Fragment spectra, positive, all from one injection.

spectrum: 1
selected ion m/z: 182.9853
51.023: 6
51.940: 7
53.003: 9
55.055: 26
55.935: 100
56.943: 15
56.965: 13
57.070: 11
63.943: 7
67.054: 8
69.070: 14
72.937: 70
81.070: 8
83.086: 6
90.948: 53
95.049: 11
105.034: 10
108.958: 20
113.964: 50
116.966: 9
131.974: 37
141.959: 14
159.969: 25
Likely inorganic or metal-containing ion. Retention 255 s.

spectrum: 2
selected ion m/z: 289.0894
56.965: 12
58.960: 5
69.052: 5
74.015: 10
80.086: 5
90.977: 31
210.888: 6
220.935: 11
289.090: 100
Ion formula probably C10H18NaO8+. This spectrum alone may not be enough to confirm it. Retention 255 s.

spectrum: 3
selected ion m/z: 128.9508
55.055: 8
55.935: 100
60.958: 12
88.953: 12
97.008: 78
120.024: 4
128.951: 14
Probably not a sample metabolite as such: iron adduct ion, FeC2H3NO2+. Retention 257 s.

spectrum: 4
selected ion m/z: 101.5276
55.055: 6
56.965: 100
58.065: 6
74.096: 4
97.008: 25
No annotation. Retention 257 s.

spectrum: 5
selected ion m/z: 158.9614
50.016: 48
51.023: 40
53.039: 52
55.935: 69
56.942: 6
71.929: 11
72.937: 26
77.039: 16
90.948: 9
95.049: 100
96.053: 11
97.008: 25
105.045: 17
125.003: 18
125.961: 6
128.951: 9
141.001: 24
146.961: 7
Probably not a sample metabolite as such: iron adduct ion, FeC3H5NO3+. Retention 258 s.

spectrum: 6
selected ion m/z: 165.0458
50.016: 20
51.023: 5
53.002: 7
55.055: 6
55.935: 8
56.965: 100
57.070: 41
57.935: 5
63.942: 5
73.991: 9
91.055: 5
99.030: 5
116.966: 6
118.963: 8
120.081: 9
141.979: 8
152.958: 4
Small ions: 91.055 C7H7+, 51.023 C4H3+. Retention 258 s.

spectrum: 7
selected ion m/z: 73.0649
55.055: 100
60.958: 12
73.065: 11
Likely formula C4H8O ([M+H]+, ion C4H9O+). Retention 258 s.
Annotated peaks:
55.055 = C4H7+
73.065 = C4H9O+ (precursor)
Ranked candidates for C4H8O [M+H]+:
Tetrahydrofuran, C1CCOC1, p=34%
Butanone, CCC(C)=O, p=8%
2-methylpropanal, CC(C)C=O, p=6%
Cyclobutanol, OC1CCC1, p=3%
none of these, p=49%

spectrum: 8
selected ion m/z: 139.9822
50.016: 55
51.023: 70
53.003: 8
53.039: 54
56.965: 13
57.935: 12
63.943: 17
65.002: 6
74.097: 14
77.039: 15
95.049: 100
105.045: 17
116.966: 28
Not annotated. Retention 259 s.

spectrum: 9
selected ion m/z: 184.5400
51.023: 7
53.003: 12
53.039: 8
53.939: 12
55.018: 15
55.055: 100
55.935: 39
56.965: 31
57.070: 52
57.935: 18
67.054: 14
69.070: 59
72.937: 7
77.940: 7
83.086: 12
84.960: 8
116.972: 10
Unknown. Retention 259 s.

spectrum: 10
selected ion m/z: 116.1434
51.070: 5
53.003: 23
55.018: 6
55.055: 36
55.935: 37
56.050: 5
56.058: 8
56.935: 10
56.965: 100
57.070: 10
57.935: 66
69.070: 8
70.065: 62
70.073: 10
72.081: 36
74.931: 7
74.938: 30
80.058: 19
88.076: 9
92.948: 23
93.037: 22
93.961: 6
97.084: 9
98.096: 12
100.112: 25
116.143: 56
Precursor loses C3H9N to 57.070. Small ions: 100.112 C6H14N+, 72.081 C4H10N+, 57.070 C4H9+. Retention 260 s.

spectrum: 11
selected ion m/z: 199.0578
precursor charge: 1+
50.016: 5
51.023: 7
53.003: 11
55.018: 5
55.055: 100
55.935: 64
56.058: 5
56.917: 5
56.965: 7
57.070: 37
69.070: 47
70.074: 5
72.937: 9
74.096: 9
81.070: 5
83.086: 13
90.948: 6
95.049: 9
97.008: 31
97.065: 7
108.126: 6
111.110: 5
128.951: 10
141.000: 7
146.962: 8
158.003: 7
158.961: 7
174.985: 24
Small ions: 97.065 C6H9O+, 69.070 C5H9+, 57.070 C4H9+, 55.055 C4H7+, 55.018 C3H3O+. Retention 261 s.

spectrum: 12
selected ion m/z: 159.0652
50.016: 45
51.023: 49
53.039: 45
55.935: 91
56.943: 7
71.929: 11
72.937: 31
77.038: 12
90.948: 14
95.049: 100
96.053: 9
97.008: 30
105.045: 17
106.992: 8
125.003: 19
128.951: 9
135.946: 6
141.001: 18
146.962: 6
Likely formula C7H10O4 ([M+H]+, ion C7H11O4+). Retention 261 s.
Annotated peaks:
50.016 = C4H2+•
51.023 = C4H3+
53.039 = C4H5+
77.038 = C6H5+
95.049 = C6H7O+

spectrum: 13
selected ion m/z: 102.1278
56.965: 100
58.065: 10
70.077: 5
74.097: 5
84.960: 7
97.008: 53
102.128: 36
Ion formula probably C6H16N+. Some main peaks are unassigned, so the spectrum may be mixed. Retention 261 s.

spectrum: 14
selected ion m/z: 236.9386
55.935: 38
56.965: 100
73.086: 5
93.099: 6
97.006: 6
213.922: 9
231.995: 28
Likely inorganic or metal-containing ion. Retention 262 s.

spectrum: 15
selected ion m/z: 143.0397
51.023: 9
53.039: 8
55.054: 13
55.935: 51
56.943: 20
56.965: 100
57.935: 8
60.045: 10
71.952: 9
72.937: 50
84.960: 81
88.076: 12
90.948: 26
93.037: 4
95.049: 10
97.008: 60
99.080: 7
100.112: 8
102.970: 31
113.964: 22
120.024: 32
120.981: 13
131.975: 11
Small ions: 95.049 C6H7O+. Retention 262 s.

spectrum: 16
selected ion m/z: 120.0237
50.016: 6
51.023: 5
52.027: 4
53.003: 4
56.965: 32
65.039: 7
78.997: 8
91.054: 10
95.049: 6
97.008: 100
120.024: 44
Unknown. Retention 263 s.

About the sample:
Sample origin: Homo sapiens
Acquired on: Q Exactive
Sample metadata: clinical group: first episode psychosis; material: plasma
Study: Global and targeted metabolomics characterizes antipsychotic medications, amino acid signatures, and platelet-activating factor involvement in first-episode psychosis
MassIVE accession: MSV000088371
